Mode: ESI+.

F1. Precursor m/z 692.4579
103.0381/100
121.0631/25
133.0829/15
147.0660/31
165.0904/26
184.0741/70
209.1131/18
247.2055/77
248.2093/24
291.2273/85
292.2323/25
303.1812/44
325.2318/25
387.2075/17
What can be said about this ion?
Fragments with one fitting formula: 103.0381 C4H7O3+. Retention 6.5 min.

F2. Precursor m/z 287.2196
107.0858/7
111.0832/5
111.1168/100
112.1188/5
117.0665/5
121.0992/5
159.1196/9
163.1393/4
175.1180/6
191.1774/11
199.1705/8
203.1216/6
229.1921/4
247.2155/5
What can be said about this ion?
[M+H]+ of C16H30O4; a weak lead is 2,2,4-Trimethyl-1,3-pentadienol diisobutyrate, CC(C)C(=O)OCC(C)(C)C(OC(=O)C(C)C)C(C)C or something close to it. Class: Carboxylic acids and derivatives. Estimated probability 0.55. Retention 6.7 min.
Structure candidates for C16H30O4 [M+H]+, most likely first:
2,2,4-Trimethyl-1,3-pentadienol diisobutyrate, CC(C)C(=O)OCC(C)(C)C(OC(=O)C(C)C)C(C)C, p=33%
2,4,4-trimethylpentane-1,3-diyl bis(2-methylpropanoate), CC(C)C(=O)OCC(C)C(OC(=O)C(C)C)C(C)(C)C, p=7%
something else, p=60%
Peaks:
191.1774: C14H23+ (C2H8O4 lost)
111.1168: C8H15+
107.0858: C8H11+

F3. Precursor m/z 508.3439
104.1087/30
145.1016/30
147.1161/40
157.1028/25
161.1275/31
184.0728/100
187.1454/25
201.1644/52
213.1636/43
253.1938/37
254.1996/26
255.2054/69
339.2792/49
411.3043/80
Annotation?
Fragments with one fitting formula: 147.1161 C11H15+, 145.1016 C11H13+. Retention 6.8 min.

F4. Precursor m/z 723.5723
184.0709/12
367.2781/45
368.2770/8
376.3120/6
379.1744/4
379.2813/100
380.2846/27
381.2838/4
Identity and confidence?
Ranked ion formulas (unconfirmed): C38H79N2O10+ (93% of fragment height). Retention 7.4 min.

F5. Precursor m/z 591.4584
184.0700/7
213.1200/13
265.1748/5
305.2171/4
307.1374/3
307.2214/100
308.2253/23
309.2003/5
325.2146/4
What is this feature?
Ion formula probably C34H64NaO6+. Estimated probability 0.58. Retention 7.4 min.
Peaks:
309.2003: C16H30NaO4+
307.2214: C17H32NaO3+
265.1748: C14H26NaO3+

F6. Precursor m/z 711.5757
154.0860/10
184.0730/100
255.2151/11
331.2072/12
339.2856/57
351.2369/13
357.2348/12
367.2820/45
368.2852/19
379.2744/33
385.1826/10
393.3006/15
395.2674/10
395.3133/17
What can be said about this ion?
Tentatively the lipid SM 36:2;O2 (C41H81N2O6P, [M+H-H2O]+). Estimated probability 0.57. Retention 7.5 min.
Peaks:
351.2369: C16H36N2O4P+
184.0730: C5H15NO4P+
154.0860: C8H12NO2+

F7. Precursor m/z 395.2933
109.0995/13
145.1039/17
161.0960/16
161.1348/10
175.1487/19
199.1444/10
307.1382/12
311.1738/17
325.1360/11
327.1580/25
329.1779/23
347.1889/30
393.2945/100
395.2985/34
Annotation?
Ion formula probably C27H39O2+. Much of the strong signal is not assigned to this ion. Retention 7.5 min.

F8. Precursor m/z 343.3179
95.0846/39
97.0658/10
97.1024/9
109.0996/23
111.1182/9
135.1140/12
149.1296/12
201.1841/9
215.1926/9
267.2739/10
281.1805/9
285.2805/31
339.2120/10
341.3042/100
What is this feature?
Ion formula probably C21H43O3+. Retention 7.6 min.

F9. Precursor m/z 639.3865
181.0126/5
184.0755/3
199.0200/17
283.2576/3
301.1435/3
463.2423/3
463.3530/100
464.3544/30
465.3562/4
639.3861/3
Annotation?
Ion formula probably C36H56NaO8+. Estimated probability 0.78. Retention 7.9 min.
Peaks:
639.3861: C36H56NaO8+ (precursor)
463.3530: C30H48NaO2+
199.0200: C6H8NaO6+
181.0126: C8H5O5+

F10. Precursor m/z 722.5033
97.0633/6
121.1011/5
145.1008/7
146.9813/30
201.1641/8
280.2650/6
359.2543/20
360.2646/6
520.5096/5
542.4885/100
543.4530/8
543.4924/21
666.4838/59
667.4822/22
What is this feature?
Fragments with one fitting formula: 145.1008 C11H13+, 121.1011 C9H13+. Retention 9.3 min.

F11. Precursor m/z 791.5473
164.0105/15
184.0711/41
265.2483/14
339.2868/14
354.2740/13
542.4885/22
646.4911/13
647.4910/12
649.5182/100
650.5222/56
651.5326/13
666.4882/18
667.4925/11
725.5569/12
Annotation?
No confident match or formula. Retention 9.3 min.

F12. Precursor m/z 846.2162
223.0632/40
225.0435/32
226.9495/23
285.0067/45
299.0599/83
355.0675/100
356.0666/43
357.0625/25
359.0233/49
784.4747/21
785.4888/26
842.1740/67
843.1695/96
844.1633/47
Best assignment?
Likely siloxane background ion. Estimated probability 0.95. Retention 10.2 min.

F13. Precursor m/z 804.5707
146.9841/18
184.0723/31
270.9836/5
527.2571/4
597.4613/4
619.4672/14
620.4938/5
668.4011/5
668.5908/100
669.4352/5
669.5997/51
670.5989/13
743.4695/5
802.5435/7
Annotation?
Tentatively the lipid PS 37:1 (C43H82NO10P, [M+H]+). Estimated probability 0.56. Retention 10.7 min.
Peaks:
669.5997: C41H81O6+
620.4938: C34H71NO6P+
619.4672: C34H68O7P+
597.4613: C35H66O5P+
270.9836: C6H8O10P+
184.0723: C5H15NO4P+
146.9841: C4H4O4P+

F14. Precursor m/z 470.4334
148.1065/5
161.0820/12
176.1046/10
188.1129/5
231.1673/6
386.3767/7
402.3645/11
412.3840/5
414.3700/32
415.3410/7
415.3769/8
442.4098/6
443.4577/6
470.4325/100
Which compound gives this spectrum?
Neutral losses: C4H8 to 414.3700. Fragments with one fitting formula: 148.1065 C5H14N3O2+. Retention 11.0 min.

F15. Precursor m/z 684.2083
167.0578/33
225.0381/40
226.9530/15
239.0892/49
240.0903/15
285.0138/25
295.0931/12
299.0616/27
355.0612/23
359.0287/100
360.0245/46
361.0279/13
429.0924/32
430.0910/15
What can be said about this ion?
Likely siloxane background ion. Estimated probability 0.95. Retention 11.4 min.

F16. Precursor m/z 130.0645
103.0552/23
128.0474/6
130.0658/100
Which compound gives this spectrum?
Ion formula probably C9H8N+. This scan alone may not settle the call. Retention 12.6 min.

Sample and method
Source given for the study: animalia
MS platform: maXis
Preparation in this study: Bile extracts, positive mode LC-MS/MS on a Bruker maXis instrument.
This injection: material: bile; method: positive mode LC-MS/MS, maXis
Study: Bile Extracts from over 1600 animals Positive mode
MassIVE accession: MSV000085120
